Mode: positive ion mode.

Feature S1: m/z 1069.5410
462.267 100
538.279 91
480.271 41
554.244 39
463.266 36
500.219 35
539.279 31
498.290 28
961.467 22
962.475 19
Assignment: Best ion formula, uncertain: C52H90KN2O14S2+. This ion alone may not settle the call. (p = 0.82). Observed at 4.3 min.

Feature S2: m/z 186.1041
186.103 100 precursor
171.080 58
130.067 24
170.072 24 C10H8N3+ (loss of CH4)
184.088 19
159.093 16 C10H11N2+ (loss of HCN)
103.058 15
117.057 15
144.073 12
132.081 12 C9H10N+ (loss of C2H2N2)
Assignment: Ion C11H12N3+, likely [M+H]+ of C11H11N3; structure open. (p = 0.88). Observed at 3.8 min.
Structure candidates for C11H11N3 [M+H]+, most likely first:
N-methyl-5-phenylpyrimidin-2-amine, CNc1ncc(-c2ccccc2)cn1, p=38%
something else, p=62%

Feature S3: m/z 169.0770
169.077 100 precursor
115.054 19 C9H7+ (loss of C2H2N2)
142.068 5
167.068 1
116.057 1
141.055 1
134.060 1
140.057 1
143.065 1
114.065 1
Assignment: [M+H]+ of C11H8N2; best candidate, uncertain: Norharman, c1ccc2c(c1)[nH]c1cnccc12. Class: Indoles and derivatives. This scan alone may not settle the call. (p = 0.58). Observed at 3.4 min.
Structure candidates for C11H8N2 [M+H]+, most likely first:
Norharman, c1ccc2c(c1)[nH]c1cnccc12, p=58%
Carboline, c1ccc2c(c1)[nH]c1ncccc12, p=4%
something else, p=38%

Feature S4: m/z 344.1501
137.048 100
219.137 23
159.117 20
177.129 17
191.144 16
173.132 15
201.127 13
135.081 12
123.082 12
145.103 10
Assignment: Candidate ion formulas, none certain: C16H26NO5S+ (84% of fragment height). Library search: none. Observed at 2.9 min.

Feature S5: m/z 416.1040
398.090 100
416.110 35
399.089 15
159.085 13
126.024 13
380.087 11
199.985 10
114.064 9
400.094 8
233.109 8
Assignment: Fragments with one fitting formula: 114.064 C4H8N3O+. No confident formula. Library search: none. Observed at 3.0 min.

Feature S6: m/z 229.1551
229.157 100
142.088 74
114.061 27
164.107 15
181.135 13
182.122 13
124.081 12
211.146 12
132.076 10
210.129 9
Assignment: Best ion formula, uncertain: C11H21N2O3+. This scan alone may not settle the call. Observed at 0.5 min.

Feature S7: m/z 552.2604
148.006 100 C4H6NO3S+
335.235 48
534.232 42
500.246 36
411.245 35 C24H36NaO4+
518.254 32
429.251 28
397.307 26 C25H42NaO2+
516.242 24
460.254 23 C26H38NO4S+ (loss of H5NaO4)
Assignment: Ion C26H43NNaO8S+, likely [M+Na]+ of C26H43NO8S; structure open. Class: Steroids and steroid derivatives. This ion alone may not settle the call. (p = 0.87). Observed at 3.8 min.

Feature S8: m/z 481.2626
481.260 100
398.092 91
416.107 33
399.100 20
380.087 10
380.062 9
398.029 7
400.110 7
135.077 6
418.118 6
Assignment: Best ion formula, uncertain: C20H42NaO11+. This ion alone may not settle the call. Some main peaks are unassigned, so the spectrum may be mixed. Observed at 3.0 min.

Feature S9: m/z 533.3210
462.261 100
337.253 64
397.309 41
463.268 39 C23H43O7S+ (loss of C3H6N2)
415.316 29 C22H43N2O5+
319.243 29
227.144 24
208.063 21 C7H14NO4S+
357.261 20
126.025 19
Assignment: [M+NH4]+ of C26H45NO7S; a weak lead is Taurocholic acid, CC(CCC(=O)NCCS(=O)(=O)O)C1CCC2C3C(O)CC4CC(O)CCC4(C)C3CC(O)C12C or something close to it. Class: Steroids and steroid derivatives. This scan alone may not settle the call. (p = 0.58). Observed at 4.4 min.

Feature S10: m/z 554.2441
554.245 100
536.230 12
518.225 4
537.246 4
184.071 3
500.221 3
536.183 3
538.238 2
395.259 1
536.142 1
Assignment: Precursor loses H2O to 536.230, 2 H2O to 518.225. No confident formula. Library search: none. Observed at 4.3 min.

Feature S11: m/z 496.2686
208.065 100 C7H14NO4S+
462.267 94
126.023 83 C2H8NO3S+
337.253 59
335.239 45
199.149 36 C15H19+
213.164 34 C16H21+
227.143 31 C16H19O+
319.240 27 C24H31+
463.271 25
Assignment: Ion C26H42NO6S+, likely [M+H-H2O]+ of C26H43NO7S; structure open. Class: Steroids and steroid derivatives. (p = 0.76). Observed at 3.8 min.
Structure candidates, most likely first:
CC(CCC(=O)NCCS(=O)(=O)O)C1CCC2C3=CCC4CC(O)CCC4(C)C3=CC(O)C21C as [M+H]+ (in silico), p=10%
CC(CCC(=O)NCCS(=O)(=O)O)C1CCC2C3C(O)CC4CC(=O)CCC4(C)C3CC(O)C12C as [M+H-H2O]+, p=9%
something else, p=81%

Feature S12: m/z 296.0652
104.108 100 C5H14NO+ choline
169.984 26
185.958 19
236.997 18
230.141 7
148.008 7
212.132 7
258.136 6
114.057 6
164.086 6
Assignment: [M+K]+ of C8H20NO6P, probably Glycero-3-phosphocholine, C[N+](C)(C)CCOP(=O)([O-])OCC(O)CO. This scan alone may not settle the call. (p = 0.80). Observed at 0.3 min.
Structure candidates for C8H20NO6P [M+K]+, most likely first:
Glycero-3-phosphocholine, C[N+](C)(C)CCOP(=O)([O-])OCC(O)CO, p=80%
something else, p=20%

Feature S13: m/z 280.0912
221.018 100 C5H11NaO6P+ (loss of C3H9N)
104.109 33
220.979 12
280.091 7 precursor
216.126 6
222.020 6
146.984 5 C4H4O4P+
244.119 4
114.066 4
Assignment: [M+Na]+ of C8H20NO6P, probably Glycero-3-phosphocholine, C[N+](C)(C)CCOP(=O)([O-])OCC(O)CO. Class: Glycerophospholipids. This scan alone may not settle the call. (p = 0.80). Observed at 0.3 min.
Structure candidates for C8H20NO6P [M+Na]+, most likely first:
Glycero-3-phosphocholine, C[N+](C)(C)CCOP(=O)([O-])OCC(O)CO, p=80%
beta-glycerylphosphocholine, C[N+](C)(C)CCOP(=O)([O-])OC(CO)CO, p=6%
something else, p=14%

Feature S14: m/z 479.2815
399.325 100 C27H43O2+ (loss of SO3)
400.326 32
213.164 24
159.117 22 C12H15+
145.101 18 C11H13+
147.116 16 C11H15+
227.180 15
255.212 14
215.182 13 C13H27S+
199.148 12 C15H19+
Assignment: Best ion formula, uncertain: C27H43O5S+. Class: Steroids and steroid derivatives. (p = 0.69). Observed at 4.6 min.

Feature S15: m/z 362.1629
191.144 100 C13H19O+
219.139 50
163.150 29
149.097 20 C10H13O+
173.134 17
135.081 15 C9H11O+
121.102 13 C9H13+
192.147 12
107.087 9
220.142 7
Assignment: Best ion formula, uncertain: C16H28NO6S+. (p = 0.73). Observed at 3.7 min.

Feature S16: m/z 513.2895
462.266 100
337.253 84
397.308 72
227.146 43 C13H23OS+
415.321 43 C27H43O3+ (loss of H2O4S)
464.283 42
126.024 42
213.164 38 C16H21+
208.064 33
199.149 32 C15H19+
Assignment: Ion C27H45O7S+, likely [M+H-2H2O]+ of C27H48O9S; structure open. Class: Steroids and steroid derivatives. This scan alone may not settle the call. (p = 0.74). Observed at 4.5 min.
Structure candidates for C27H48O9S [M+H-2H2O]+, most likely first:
5beta-scymnol sulfate, CC(CCC(O)C(CO)COS(=O)(=O)O)C1CCC2C3C(O)CC4CC(O)CCC4(C)C3CC(O)C12C, p=35%
something else, p=65%

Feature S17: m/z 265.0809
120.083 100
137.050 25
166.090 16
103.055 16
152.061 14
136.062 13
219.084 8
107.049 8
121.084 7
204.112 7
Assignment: Best ion formula, uncertain: C10H14N2NaO5+. This ion alone may not settle the call. Some main peaks are unassigned, so the spectrum may be mixed. Observed at 0.6 min.

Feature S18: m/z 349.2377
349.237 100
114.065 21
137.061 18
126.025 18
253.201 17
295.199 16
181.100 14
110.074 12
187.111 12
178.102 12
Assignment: Best ion formula, uncertain: C21H33O4+. This scan alone may not settle the call. Observed at 3.6 min.

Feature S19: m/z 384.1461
348.121 100
191.144 89 C13H19O+
148.004 62
219.138 61 C14H19O2+
320.124 39
153.044 23
135.081 22 C9H11O+
366.128 19
163.150 16
192.147 14
Assignment: Best ion formula, uncertain: C18H26NO6S+. This scan alone may not settle the call. (p = 0.84). Observed at 3.7 min.

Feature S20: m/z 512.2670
208.066 100 C7H14NO4S+
335.240 74
460.249 61
126.023 60 C2H8NO3S+
478.251 29
185.130 22
187.111 22 C13H15O+
114.065 21
317.233 21
184.075 20 C12H10NO+
Assignment: Best ion formula, uncertain: C26H42NO7S+. Class: Steroids and steroid derivatives. (p = 0.80). Observed at 3.6 min.

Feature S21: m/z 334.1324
163.113 100 C8H19OS+
135.118 80 C10H15+
191.108 75
145.101 22 C11H13+
121.103 19
164.117 14
107.087 12
121.067 11 C5H13OS+
136.121 6
192.112 6
Assignment: Best ion formula, uncertain: C14H24NO6S+. (p = 0.74). Observed at 2.9 min.

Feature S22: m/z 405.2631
351.231 100 C24H31O2+ (loss of 3 H2O)
253.194 78 C19H25+
369.240 77 C24H33O3+ (loss of 2 H2O)
243.140 77 C16H19O2+
197.133 63 C15H17+
169.089 54
209.131 45 C16H17+
213.164 44 C16H21+
352.241 37
387.248 35 C24H35O4+ (loss of H2O)
Assignment: Ion C24H37O5+, likely [M+H]+ of C24H36O5; structure open. Class: Steroids and steroid derivatives. (p = 0.75). Observed at 4.3 min.
Structure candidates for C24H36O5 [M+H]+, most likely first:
3a-7,12-diketo-cholanic-acid, CC(CCC(=O)O)C1CCC2C3C(=O)CC4CC(O)CCC4(C)C3CC(=O)C12C, p=15%
7beta-hydroxy-3,12-dioxo-5beta-cholan-24-oate, CC(CCC(=O)O)C1CCC2C3C(O)CC4CC(=O)CCC4(C)C3CC(=O)C12C, p=5%
CC(CCC(=O)O)C1CC(=O)C2=C3CCC4CC(O)CCC4(C)C3CC(O)C21C, p=4%
something else, p=76%

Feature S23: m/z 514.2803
335.233 100 C24H31O+
126.024 83
227.145 48
209.131 42 C16H17+
208.067 34
317.225 34 C24H29+
460.253 31 C26H38NO4S+ (loss of 3 H2O)
211.150 28
336.232 28
199.149 24
Assignment: Ion C26H44NO7S+, likely [M+H]+ of C26H43NO7S; structure open. Class: Steroids and steroid derivatives. (p = 0.82). Observed at 3.5 min.
Structure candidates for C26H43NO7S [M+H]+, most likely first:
7-oxo-taurodeoxycholate, CC(CCC(=O)NCCS(=O)(=O)O)C1CCC2C3C(=O)CC4CC(O)CCC4(C)C3CC(O)C12C, p=23%
something else, p=77%

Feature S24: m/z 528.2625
492.236 100 C26H38NO6S+ (loss of 2 H2O)
367.226 78
349.213 75 C24H29O2+
208.064 58 C7H14NO4S+
510.249 49 C26H40NO7S+ (loss of H2O)
126.021 48 C2H8NO3S+
321.221 41
474.236 39
331.202 38 C24H27O+
385.234 37 C24H33O4+
Assignment: Best ion formula, uncertain: C26H42NO8S+. Class: Steroids and steroid derivatives. (p = 0.78). Observed at 3.5 min.

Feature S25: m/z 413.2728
229.156 100 C11H21N2O3+
114.068 29
110.075 15
157.133 15 C8H17N2O+
362.123 14
129.105 13
230.148 13 C10H20N3O3+
210.124 12 C10H16N3O2+
309.125 11
207.120 11
Assignment: Best ion formula, uncertain: C20H37N4O5+. This scan alone may not settle the call. (p = 0.66). Observed at 3.4 min.

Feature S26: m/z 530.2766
323.234 100 C23H31O+
335.235 98 C24H31O+
351.230 79 C24H31O2+
208.066 76
126.024 62
460.255 43
476.252 37
229.160 35
333.227 33
114.065 33
Assignment: Ion C26H44NO8S+, likely [M+H]+ of C26H43NO8S; structure open. Class: Steroids and steroid derivatives. This scan alone may not settle the call. (p = 0.85). Observed at 3.6 min.

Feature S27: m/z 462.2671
337.254 100
126.024 93
227.145 88
208.066 61 C7H14NO4S+
213.165 58
209.134 56
319.242 53
185.134 53
462.261 52 precursor
199.148 50 C15H19+
Assignment: Best ion formula, uncertain: C26H40NO4S+. (p = 0.64). Observed at 4.0 min.

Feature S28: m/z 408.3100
354.276 100 C24H36NO+ (loss of 3 H2O)
337.250 75 C24H33O+ (loss of H9NO3)
319.241 59 C24H31+ (loss of H11NO4)
199.150 55 C15H19+
209.134 54 C16H17+
227.143 48
213.167 40
185.136 38
227.181 37
159.115 30 C12H15+
Assignment: Ion C24H42NO4+, likely [M+H]+ of C24H41NO4; structure open. Class: Steroids and steroid derivatives. (p = 0.88). Observed at 4.6 min.
Structure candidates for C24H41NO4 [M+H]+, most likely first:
CC(CCC(N)=O)C1CCC2C3C(O)CC4CC(O)CCC4(C)C3CC(O)C12C, p=45%
CC(CCC(=O)O)C1CCC2C3C(O)CC4CC(N)CCC4(C)C3CC(O)C12C, p=5%
something else, p=50%

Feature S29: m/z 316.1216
163.115 100 C8H19OS+
135.119 75
191.107 37 C12H15O2+
121.102 23 C9H13+
164.117 18
136.121 12
145.099 11
107.087 10
135.083 10 C6H15OS+
120.092 9
Assignment: Best ion formula, uncertain: C14H22NO5S+. (p = 0.67). Observed at 2.9 min.

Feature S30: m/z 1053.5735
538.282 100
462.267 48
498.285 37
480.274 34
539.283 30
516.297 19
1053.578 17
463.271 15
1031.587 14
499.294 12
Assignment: Ion formula C52H90N2NaO14S2+; adduct and structure open. Observed at 4.2 min.

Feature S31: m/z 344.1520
191.144 100 C13H19O+
219.138 29 C14H19O2+
163.149 25 C12H19+
135.081 23 C9H11O+
149.096 20 C10H13O+
192.147 14
173.134 12
137.099 11
179.107 11 C11H15O2+
121.102 10 C9H13+
Assignment: Best ion formula, uncertain: C16H26NO5S+. This scan alone may not settle the call. (p = 0.75). Observed at 3.7 min.

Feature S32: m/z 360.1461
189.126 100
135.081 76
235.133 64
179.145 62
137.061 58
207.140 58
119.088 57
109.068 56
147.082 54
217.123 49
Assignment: Candidate ion formulas, none certain: C16H26NO6S+ (95% of fragment height). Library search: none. Observed at 3.0 min.

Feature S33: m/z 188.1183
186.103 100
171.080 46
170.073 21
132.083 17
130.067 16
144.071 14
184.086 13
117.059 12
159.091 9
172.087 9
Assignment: Ion C11H14N3+, likely [M+H]+ of C11H13N3; structure open. Observed at 3.7 min.

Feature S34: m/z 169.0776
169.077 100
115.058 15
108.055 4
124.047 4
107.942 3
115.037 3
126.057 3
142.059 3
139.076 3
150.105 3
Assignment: Ion formula C11H9N2+; adduct and structure open. This scan alone may not settle the call. Observed at 2.7 min.

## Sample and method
Source given for the study: animalia
MS platform: maXis
Preparation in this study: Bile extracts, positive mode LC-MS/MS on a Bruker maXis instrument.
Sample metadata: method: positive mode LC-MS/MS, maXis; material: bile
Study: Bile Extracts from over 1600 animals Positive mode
